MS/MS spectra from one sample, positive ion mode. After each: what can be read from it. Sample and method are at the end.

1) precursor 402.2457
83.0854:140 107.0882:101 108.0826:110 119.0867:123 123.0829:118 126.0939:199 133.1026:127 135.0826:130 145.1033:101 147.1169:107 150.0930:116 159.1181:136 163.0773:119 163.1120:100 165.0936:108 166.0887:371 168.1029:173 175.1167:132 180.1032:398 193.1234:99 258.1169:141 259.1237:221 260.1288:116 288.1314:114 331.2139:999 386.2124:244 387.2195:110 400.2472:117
Small ions: 83.0854 C6H11+. It comes off at 4.2 min.

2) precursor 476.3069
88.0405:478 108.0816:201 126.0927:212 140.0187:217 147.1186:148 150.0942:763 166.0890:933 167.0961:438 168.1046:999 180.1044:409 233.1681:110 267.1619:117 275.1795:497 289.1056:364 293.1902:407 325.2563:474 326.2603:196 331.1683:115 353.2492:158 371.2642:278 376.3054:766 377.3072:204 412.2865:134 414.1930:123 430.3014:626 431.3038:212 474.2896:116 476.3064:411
Precursor loses CH2O2 to 430.3014, CH2O2 + H2O to 412.2865. Small ions: 126.0927 C7H12NO+, 108.0816 C7H10N+, 88.0405 C3H6NO2+. It comes off at 4.3 min.

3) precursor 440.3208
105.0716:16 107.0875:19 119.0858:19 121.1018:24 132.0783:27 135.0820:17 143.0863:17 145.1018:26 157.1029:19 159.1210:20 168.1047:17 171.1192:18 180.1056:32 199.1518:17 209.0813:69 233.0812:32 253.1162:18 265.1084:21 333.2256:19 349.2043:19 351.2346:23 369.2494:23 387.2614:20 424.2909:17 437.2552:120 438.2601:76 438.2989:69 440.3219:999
Small ions: 121.1018 C9H13+, 119.0858 C9H11+. It comes off at 4.3 min.

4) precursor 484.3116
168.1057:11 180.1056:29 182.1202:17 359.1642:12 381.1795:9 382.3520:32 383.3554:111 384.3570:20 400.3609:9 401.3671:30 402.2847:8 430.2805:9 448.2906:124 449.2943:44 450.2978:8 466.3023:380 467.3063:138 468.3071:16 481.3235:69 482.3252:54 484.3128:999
Tentative composition C26H46NO5S+. A better scan would help confirm this. Confidence 0.87. It comes off at 4.3 min.
Ranked candidates for C26H45NO5S [M+H]+: 21% Taurolithocholic acid, CC(CCC(=O)NCCS(=O)(=O)O)C1CCC2C3CCC4CC(O)CCC4(C)C3CCC12C; 8% CC(CCC(=O)NCCS(=O)(=O)O)C1CCC2C3C(O)CC4CCCCC4(C)C3CCC12C; 71% not listed

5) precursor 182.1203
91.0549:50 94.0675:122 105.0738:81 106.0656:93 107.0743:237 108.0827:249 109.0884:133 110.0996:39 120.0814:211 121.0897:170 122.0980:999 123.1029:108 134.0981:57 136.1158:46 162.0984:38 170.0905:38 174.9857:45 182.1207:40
Precursor loses C2H4O2 to 122.0980. Small ions: 122.0980 C8H12N+. It comes off at 4.4 min.

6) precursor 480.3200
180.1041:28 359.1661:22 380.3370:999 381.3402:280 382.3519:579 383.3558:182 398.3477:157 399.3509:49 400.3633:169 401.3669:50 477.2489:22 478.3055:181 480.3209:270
Tentative composition C27H46NO4S+. A better scan would help confirm this. It comes off at 4.4 min.

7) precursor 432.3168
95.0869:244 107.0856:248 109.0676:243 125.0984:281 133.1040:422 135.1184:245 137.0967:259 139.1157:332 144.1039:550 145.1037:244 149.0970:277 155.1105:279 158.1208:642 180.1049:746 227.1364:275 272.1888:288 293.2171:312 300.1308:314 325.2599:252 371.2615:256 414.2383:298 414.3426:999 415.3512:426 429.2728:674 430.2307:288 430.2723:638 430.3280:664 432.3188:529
Small ions: 135.1184 C10H15+, 95.0869 C7H11+. It comes off at 4.4 min.

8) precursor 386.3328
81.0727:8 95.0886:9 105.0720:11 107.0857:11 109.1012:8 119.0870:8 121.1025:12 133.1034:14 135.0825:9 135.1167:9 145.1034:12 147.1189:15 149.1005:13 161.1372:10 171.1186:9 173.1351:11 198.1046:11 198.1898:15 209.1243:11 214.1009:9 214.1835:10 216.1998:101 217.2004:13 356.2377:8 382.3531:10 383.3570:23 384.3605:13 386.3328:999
Small ions: 121.1025 C9H13+. It comes off at 4.4 min.

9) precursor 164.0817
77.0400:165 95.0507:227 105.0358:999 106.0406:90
Tentative composition C8H10N3O+. The call may need more than this one scan. Some main peaks are unassigned, so the spectrum may be mixed. It comes off at 4.5 min.

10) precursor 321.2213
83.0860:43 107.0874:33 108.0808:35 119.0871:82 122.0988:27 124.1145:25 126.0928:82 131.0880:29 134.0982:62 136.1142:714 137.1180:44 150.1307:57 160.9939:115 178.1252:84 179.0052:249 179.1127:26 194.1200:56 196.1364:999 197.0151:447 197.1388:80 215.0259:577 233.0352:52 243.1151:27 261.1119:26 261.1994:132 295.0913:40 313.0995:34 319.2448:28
Precursor loses C2H4O2 to 261.1994. Small ions: 126.0928 C7H12NO+. It comes off at 4.6 min.

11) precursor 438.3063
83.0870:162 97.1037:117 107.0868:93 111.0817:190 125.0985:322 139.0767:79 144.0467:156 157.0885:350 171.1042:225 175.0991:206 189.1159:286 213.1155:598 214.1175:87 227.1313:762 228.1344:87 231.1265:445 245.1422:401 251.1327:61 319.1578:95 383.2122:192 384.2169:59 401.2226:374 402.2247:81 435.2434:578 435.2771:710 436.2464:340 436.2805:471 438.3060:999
Formula candidates: C25H44NO3S+, score 0.09. Small ions: 107.0868 C8H11+, 83.0870 C6H11+. It comes off at 4.6 min.

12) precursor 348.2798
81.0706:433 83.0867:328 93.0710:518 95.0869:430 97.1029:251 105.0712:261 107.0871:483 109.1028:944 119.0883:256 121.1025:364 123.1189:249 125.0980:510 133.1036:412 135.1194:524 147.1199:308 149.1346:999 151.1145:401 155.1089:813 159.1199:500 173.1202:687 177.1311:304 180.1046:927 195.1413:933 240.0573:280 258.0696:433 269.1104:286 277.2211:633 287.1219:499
Small ions: 121.1025 C9H13+, 109.1028 C8H13+, 107.0871 C8H11+, 95.0869 C7H11+, 93.0710 C7H9+, 83.0867 C6H11+, 81.0706 C6H9+. It comes off at 4.6 min.

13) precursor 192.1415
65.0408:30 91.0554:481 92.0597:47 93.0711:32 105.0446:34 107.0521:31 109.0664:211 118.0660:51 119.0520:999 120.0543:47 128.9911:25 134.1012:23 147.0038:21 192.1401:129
Formula candidates: C9H22NOS+, score 0.50. Small ions: 109.0664 C7H9O+. It comes off at 4.7 min.

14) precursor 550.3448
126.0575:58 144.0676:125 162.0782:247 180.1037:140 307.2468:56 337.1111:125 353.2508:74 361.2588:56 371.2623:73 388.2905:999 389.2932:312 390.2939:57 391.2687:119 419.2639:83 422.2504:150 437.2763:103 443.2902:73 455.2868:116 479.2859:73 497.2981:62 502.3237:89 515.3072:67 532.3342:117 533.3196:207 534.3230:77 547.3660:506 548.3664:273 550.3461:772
Precursor loses NH3 to 533.3196, H2O to 532.3342, C6H10O5 to 388.2905. It comes off at 4.7 min.

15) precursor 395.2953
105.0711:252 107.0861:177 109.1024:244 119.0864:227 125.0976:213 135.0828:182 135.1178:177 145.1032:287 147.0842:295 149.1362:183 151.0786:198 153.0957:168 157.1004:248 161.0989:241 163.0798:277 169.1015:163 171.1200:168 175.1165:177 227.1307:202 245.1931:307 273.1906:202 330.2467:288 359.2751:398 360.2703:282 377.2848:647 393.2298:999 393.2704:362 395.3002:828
Tentative composition C27H39O2+. It comes off at 4.8 min.

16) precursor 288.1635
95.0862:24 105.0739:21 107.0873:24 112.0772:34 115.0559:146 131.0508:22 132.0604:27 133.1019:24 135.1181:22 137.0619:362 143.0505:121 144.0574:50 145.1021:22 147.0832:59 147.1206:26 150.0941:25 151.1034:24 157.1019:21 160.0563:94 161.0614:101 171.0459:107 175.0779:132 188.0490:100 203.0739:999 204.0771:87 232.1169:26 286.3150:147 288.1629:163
Formula candidates: C14H26NO3S+, score 0.65. Top candidate: [M+H]+ of C14H25NO3S. Under C14H26NO3S+: fragment formulas: 203.0739 C9H15O3S+, 175.0779 C8H15O2S+, 171.0459 C8H11O2S+, 161.0614 C7H13O2S+, 143.0505 C10H7O+, 137.0619 C5H13O2S+. It comes off at 4.8 min.

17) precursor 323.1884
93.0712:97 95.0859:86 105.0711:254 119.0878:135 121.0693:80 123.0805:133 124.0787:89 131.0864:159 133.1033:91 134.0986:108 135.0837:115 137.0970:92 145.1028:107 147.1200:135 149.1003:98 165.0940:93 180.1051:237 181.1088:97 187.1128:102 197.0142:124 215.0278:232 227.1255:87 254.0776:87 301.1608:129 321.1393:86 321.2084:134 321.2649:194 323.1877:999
Small ions: 95.0859 C7H11+, 93.0712 C7H9+. It comes off at 4.8 min.

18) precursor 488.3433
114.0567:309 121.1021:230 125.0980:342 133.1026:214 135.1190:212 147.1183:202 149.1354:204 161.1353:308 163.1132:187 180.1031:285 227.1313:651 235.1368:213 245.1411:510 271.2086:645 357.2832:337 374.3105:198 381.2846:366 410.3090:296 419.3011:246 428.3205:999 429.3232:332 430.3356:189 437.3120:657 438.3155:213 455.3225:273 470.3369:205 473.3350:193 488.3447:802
Precursor loses C2H4O2 to 428.3205. Small ions: 121.1021 C9H13+. It comes off at 4.9 min.

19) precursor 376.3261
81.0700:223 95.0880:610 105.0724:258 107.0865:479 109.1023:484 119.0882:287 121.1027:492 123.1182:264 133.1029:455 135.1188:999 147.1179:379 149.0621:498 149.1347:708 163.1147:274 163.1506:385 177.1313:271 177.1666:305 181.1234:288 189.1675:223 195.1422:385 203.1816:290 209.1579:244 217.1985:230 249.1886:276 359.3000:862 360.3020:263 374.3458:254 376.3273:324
Precursor loses NH3 to 359.3000. Small ions: 123.1182 C9H15+, 121.1027 C9H13+, 109.1023 C8H13+, 107.0865 C8H11+. It comes off at 4.9 min.

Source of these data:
Sample origin: Homo sapiens
Acquired on: impact
Study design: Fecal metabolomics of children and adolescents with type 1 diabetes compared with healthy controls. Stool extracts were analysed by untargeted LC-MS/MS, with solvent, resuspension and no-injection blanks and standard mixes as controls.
Run details: material: feces; extract: methanol-water (1:1); method: C18 reverse phase, positive ESI, Bruker Maxis Impact; clinical group: type 1 diabetes
Data set: SEED Grants - - Fecal
Keywords: GNPS, SEED Grants, Metabolomics, Fecal
MassIVE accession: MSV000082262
